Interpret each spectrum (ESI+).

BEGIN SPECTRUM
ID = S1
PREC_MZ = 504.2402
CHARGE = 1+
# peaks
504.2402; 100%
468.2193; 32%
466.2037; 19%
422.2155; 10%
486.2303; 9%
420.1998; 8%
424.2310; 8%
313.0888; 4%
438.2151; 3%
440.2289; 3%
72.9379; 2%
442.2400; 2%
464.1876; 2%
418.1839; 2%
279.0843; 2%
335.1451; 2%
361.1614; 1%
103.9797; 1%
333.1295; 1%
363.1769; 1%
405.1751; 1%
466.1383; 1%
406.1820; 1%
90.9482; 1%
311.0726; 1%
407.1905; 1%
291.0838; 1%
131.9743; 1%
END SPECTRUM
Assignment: Ranked ion formulas (unconfirmed): C18H38N3O13+, score 0.25. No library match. It comes off at 7.7 min.

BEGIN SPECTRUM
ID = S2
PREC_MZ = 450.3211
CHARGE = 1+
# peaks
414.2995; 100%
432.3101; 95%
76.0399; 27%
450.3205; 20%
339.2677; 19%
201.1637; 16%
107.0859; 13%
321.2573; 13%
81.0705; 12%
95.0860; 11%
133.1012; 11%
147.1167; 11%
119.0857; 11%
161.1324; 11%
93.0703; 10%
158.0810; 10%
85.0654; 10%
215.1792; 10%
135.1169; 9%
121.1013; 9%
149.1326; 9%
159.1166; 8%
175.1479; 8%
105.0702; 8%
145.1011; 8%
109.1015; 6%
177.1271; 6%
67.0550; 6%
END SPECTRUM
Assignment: The ion is C26H44NO5+. It comes off at 7.7 min.

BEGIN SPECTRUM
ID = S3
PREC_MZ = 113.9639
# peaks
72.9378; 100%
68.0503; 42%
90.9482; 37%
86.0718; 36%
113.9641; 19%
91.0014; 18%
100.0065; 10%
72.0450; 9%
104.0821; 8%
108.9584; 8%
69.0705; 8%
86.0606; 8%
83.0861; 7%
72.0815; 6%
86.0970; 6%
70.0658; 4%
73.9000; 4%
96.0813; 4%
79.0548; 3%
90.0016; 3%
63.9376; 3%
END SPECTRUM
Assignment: Probably not a sample metabolite as such: iron adduct ion, FeC2H4NO+. Confidence 0.97. It comes off at 7.6 min.

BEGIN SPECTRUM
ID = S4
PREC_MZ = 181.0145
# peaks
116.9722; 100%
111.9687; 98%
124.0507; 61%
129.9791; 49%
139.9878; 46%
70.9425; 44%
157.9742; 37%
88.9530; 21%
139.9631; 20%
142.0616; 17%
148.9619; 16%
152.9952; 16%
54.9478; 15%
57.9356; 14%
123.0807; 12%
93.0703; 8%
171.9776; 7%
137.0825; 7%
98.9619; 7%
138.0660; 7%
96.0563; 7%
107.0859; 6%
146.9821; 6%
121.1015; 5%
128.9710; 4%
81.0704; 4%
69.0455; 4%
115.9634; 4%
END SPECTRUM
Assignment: Reads as inorganic or metal-containing ion. Confidence 0.80. It comes off at 7.7 min.

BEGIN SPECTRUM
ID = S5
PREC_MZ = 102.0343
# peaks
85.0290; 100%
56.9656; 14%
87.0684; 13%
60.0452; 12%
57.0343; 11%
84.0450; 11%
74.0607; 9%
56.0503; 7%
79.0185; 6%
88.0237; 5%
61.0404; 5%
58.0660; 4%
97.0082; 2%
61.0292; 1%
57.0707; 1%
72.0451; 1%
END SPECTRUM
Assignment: No formula scored well. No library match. It comes off at 7.6 min.

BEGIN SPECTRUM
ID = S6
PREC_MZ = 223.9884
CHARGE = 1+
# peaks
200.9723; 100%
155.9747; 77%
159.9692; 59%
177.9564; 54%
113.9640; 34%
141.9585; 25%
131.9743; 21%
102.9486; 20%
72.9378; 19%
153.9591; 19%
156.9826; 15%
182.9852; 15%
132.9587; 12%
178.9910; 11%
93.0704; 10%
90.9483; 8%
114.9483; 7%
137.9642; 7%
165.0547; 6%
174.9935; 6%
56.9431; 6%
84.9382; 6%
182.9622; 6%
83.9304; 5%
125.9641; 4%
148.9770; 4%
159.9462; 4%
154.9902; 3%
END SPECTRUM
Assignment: Reads as inorganic or metal-containing ion. Confidence 0.80. It comes off at 7.6 min.

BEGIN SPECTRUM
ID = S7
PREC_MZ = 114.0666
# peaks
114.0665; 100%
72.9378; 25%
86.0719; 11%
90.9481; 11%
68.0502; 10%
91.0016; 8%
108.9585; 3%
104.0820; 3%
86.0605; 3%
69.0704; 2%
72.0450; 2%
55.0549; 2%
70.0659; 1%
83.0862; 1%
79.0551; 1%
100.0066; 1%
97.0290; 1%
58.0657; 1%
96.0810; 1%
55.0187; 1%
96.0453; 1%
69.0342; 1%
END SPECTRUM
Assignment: Tentative composition C4H8N3O+. The call may need more than this one scan. It comes off at 7.5 min.

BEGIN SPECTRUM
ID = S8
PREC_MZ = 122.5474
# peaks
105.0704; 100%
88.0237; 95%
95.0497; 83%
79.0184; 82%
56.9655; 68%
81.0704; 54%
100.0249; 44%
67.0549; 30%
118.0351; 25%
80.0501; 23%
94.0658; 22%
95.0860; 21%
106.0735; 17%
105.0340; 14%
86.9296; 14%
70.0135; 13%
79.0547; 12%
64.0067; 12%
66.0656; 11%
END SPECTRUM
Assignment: No formula scored well. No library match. It comes off at 7.5 min.

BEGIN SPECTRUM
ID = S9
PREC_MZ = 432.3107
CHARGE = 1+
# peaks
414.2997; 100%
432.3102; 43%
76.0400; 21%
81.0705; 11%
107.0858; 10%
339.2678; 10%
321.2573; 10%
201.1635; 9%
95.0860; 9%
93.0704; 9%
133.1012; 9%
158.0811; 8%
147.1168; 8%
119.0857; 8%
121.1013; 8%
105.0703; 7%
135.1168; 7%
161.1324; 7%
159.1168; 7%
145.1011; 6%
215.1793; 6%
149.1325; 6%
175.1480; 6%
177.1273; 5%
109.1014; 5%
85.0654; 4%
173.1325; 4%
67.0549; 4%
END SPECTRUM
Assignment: The ion is C26H42NO4+. It comes off at 7.7 min.

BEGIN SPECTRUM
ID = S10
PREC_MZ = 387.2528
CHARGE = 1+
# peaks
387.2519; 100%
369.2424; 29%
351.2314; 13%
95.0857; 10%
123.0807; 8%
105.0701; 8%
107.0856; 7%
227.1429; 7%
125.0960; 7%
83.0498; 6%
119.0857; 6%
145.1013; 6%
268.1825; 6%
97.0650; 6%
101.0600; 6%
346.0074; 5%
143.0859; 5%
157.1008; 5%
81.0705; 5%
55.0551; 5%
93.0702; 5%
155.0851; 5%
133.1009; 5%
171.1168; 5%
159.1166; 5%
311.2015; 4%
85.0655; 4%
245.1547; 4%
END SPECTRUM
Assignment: Fragments with one fitting formula: 145.1013 C11H13+, 143.0859 C11H11+, 123.0807 C8H11O+, 119.0857 C9H11+, 107.0856 C8H11+, 105.0701 C8H9+, 101.0600 C5H9O2+, 97.0650 C6H9O+, 95.0857 C7H11+, 93.0702 C7H9+, 85.0655 C5H9O+, 83.0498 C5H7O+, 81.0705 C6H9+. No formula scored well. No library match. It comes off at 7.7 min.

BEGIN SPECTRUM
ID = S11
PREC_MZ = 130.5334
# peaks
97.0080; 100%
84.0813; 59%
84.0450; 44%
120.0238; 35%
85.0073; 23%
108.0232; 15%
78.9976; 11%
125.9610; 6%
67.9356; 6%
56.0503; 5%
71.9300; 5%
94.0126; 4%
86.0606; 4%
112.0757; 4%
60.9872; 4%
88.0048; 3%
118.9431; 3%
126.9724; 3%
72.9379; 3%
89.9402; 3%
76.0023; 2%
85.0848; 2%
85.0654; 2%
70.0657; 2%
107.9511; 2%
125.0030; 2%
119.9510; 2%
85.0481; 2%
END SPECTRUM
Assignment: No formula scored well. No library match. It comes off at 7.8 min.

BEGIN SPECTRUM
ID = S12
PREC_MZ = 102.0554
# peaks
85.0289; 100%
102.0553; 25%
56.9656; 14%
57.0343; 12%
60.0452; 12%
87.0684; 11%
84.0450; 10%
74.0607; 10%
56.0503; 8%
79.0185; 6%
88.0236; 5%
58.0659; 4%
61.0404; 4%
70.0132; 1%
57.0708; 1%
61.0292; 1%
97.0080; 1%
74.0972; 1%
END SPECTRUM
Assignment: Ion C4H8NO2+, likely [M+H]+ of C4H7NO2; structure open. Confidence 0.75. It comes off at 7.8 min.
Assigned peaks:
56.0503 C3H6N+ (CH2O2 lost)
57.0343 C3H5O+ (CH3NO lost)
60.0452 C2H6NO+ (C2H2O lost)
74.0607 C3H8NO+ (CO lost)
84.0450 C4H6NO+ (H2O lost)
85.0289 C4H5O2+ (NH3 lost)
102.0553 C4H8NO2+ (precursor)
Possible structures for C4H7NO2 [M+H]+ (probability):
Acetoacetamide, CC(=O)CC(N)=O (0.27)
not listed (0.73)

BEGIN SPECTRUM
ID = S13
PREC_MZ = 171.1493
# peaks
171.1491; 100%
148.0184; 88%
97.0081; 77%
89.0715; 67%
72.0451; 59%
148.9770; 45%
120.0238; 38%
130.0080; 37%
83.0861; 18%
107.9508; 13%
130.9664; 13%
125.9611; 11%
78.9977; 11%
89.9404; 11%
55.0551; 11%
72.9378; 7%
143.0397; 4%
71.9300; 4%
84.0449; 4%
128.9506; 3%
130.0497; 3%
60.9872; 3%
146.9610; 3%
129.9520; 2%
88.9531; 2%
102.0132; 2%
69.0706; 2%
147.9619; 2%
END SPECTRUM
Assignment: Ion C9H19N2O+, likely [M+H]+ of C9H18N2O; structure open. Much of the strong signal is not assigned to this ion. It comes off at 7.7 min.

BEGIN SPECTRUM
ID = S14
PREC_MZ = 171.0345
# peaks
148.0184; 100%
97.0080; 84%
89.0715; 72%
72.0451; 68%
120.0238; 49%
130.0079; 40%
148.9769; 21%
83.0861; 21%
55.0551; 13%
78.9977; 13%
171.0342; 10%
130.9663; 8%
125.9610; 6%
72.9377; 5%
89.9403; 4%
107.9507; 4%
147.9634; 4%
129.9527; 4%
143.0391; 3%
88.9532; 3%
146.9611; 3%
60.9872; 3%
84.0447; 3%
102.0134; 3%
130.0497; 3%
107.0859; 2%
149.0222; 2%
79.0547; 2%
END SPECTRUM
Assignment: No formula scored well. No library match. It comes off at 7.5 min.

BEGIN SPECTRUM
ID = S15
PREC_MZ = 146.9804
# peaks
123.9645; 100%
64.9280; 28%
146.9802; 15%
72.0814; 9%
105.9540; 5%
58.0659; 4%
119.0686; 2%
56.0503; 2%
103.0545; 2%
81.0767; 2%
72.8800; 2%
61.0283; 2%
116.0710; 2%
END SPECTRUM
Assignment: Reads as inorganic or metal-containing ion. A better scan would help confirm this. Confidence 0.78. It comes off at 7.6 min.

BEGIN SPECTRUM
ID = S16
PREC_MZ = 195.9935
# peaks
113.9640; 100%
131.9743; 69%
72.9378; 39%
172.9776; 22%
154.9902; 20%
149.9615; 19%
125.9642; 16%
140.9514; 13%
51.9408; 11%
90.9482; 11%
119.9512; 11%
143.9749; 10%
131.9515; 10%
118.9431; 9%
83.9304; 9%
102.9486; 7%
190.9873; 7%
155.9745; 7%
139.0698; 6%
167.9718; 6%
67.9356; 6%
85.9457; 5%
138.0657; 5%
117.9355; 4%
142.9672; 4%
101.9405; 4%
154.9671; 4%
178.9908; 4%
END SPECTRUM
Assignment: Reads as inorganic or metal-containing ion. Confidence 0.80. It comes off at 7.6 min.

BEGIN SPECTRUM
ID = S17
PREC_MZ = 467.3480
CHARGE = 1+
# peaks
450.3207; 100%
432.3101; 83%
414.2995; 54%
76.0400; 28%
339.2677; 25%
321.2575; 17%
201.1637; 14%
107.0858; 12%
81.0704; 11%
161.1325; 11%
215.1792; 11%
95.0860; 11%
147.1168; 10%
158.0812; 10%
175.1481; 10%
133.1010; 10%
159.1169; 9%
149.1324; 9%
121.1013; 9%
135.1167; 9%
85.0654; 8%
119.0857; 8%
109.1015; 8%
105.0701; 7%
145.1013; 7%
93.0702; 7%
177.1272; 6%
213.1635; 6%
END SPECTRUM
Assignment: The ion is C26H47N2O5+. It comes off at 7.7 min.

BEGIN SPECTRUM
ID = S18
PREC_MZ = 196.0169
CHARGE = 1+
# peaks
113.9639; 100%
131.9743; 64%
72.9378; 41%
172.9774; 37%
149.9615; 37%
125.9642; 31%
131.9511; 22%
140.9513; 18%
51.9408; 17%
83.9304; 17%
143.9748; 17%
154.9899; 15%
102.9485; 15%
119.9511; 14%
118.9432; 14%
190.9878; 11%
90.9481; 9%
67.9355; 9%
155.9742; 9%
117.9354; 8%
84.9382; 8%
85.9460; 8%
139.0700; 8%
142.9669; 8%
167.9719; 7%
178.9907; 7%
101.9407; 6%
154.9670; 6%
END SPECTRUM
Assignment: Reads as inorganic or metal-containing ion. Confidence 0.80. It comes off at 7.7 min.

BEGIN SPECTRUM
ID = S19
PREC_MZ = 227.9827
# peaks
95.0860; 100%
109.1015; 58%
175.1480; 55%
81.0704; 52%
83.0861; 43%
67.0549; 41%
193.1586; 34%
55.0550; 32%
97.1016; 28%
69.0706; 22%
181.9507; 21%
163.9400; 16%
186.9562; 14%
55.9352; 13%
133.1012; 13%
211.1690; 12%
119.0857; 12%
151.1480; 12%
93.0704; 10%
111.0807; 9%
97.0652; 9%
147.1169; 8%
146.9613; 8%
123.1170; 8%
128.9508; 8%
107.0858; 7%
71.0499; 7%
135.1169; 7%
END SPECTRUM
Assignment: Probably not a sample metabolite as such: iron adduct ion, FeC6H8N2O4+. A better scan would help confirm this. Confidence 0.88. It comes off at 7.5 min.

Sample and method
Organism: Homo sapiens
Study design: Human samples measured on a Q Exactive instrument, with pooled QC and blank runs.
Method: Q Exactive
Dataset: data grenoble-08-06-2020-blabla
Tags: chu
